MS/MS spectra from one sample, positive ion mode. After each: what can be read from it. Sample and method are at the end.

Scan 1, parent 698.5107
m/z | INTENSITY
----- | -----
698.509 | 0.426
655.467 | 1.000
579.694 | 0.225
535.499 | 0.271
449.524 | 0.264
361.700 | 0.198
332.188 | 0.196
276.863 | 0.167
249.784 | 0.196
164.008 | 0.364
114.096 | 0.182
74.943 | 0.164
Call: Likely the lipid PE O-32:1 (C37H74NO7P, [M+Na]+). Estimated probability 0.72.
Assigned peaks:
  m/z 698.509 C37H74NNaO7P+ precursor
  m/z 655.467 C35H69NaO7P+ (loss of C2H5N)
  m/z 164.008 C2H8NNaO4P+

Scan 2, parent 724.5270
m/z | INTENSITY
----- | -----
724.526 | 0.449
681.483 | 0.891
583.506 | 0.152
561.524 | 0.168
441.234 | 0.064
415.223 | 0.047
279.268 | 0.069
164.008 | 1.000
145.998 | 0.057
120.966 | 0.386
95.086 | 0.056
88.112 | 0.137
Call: Tentatively the lipid PE O-34:2 (C39H76NO7P, [M+Na]+). A better scan would help confirm this. Estimated probability 0.64.
Assigned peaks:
  m/z 724.526 C39H76NNaO7P+ precursor
  m/z 681.483 C37H71NaO7P+ (loss of C2H5N)
  m/z 583.506 C37H68NaO3+
  m/z 415.223 C19H37NaO6P+
  m/z 279.268 C19H35O+
  m/z 164.008 C2H8NNaO4P+
  m/z 145.998 C2H6NNaO3P+
  m/z 95.086 C7H11+
  m/z 88.112 C5H14N+

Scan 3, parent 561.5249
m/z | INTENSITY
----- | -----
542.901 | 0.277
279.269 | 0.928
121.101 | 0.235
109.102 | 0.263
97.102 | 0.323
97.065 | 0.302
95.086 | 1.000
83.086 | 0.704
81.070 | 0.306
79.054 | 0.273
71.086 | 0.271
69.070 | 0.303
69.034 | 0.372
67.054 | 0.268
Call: Tentative composition C37H69O3+. Estimated probability 0.70.
Assigned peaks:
  m/z 279.269 C19H35O+
  m/z 121.101 C9H13+
  m/z 109.102 C8H13+
  m/z 97.102 C7H13+
  m/z 97.065 C6H9O+
  m/z 95.086 C7H11+
  m/z 83.086 C6H11+
  m/z 81.070 C6H9+
  m/z 79.054 C6H7+
  m/z 71.086 C5H11+
  m/z 69.070 C5H9+
  m/z 69.034 C4H5O+
  m/z 67.054 C5H7+

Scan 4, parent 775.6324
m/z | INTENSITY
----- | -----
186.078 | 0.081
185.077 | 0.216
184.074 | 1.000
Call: Likely the lipid SM 38:1;O3 (C43H88N2O7P, [M]+). Estimated probability 0.85.
Assigned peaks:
  m/z 184.074 C5H15NO4P+

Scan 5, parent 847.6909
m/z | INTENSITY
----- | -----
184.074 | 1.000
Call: Likely the lipid PC 39:1 (C47H92NO8P, [M+NH4]+). Estimated probability 0.88.
Assigned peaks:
  m/z 184.074 C5H15NO4P+

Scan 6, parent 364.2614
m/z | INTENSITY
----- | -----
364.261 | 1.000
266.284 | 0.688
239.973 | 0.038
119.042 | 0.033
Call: Tentative composition C18H39NO4P+. Estimated probability 0.77.
Assigned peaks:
  m/z 364.261 C18H39NO4P+ precursor
  m/z 266.284 C18H36N+ (loss of H3PO4)

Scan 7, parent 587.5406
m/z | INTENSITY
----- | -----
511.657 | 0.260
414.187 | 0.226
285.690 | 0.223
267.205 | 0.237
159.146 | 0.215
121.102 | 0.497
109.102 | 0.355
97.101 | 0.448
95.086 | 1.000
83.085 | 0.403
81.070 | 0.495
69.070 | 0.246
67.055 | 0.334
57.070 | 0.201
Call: Tentative composition C39H71O3+. Estimated probability 0.66.
Possible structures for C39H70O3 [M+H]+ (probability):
  19-acetylheptatriaconta-9,28-diene-18,20-dione, CCCCCCCCC=CCCCCCCCC(=O)C(C(C)=O)C(=O)CCCCCCCC=CCCCCCCCC, p=0.10
  nonatriaconta-9,30-diene-18,20,22-trione, CCCCCCCCC=CCCCCCCCC(=O)CC(=O)CC(=O)CCCCCCCC=CCCCCCCCC, p=0.10
  CCCCCCCCC=CCCCCCCCC(=O)C=CCOC(=O)CCCCCCCC=CCCCCCCCC (in silico), p=0.04
  other, p=0.76
Assigned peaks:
  m/z 121.102 C9H13+
  m/z 109.102 C8H13+
  m/z 97.101 C7H13+
  m/z 95.086 C7H11+
  m/z 83.085 C6H11+
  m/z 81.070 C6H9+
  m/z 69.070 C5H9+
  m/z 67.055 C5H7+
  m/z 57.070 C4H9+

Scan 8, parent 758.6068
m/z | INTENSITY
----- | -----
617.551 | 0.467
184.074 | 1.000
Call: Tentative composition C43H85NO7P+. Likely class: Glycerophospholipids. Estimated probability 0.85.
Assigned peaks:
  m/z 617.551 C40H73O4+
  m/z 184.074 C5H15NO4P+

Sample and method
Species: Homo sapiens
MS platform: Thermo Q Exactive Orbitrap
Material: LNCaP AI cells
Method: positive polarity, reversed-phase C18
Extract: butanol-methanol (1:1)
Strain: LNCaP AI
Run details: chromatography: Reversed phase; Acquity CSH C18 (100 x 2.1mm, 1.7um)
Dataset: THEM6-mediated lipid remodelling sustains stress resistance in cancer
